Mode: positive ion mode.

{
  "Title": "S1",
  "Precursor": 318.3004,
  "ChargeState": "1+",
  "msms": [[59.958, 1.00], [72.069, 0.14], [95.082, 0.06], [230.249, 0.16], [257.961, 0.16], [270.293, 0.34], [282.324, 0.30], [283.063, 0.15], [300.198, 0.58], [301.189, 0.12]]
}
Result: Best ion formula, uncertain: C18H40NO3+. RT 2.5 min.

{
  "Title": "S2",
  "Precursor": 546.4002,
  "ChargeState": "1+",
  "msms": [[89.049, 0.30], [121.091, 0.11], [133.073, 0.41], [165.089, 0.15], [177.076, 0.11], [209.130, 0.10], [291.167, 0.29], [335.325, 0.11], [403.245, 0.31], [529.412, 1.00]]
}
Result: Ion formula C29H56NO8+; adduct and structure open. This scan alone may not settle the call. Much of the strong signal is not assigned to this ion. RT 2.5 min.

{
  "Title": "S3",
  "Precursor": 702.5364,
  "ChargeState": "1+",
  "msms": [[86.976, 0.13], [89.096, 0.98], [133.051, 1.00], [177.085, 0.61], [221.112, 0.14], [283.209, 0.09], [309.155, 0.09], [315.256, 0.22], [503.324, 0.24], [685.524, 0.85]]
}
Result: Low-mass fragments fit 133.051 C6H5N4+, 89.096 C5H13O+. Formula: undetermined. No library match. RT 2.5 min.

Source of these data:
Sample origin: Komagataella phaffii
Mass spectrometer: Orbitrap ID-X
This injection: method: reverse phase, positive mode, MSn (MS3) on Orbitrap ID-X; material: yeast cells
Study: Komagataella phaffii lipids RP IDX
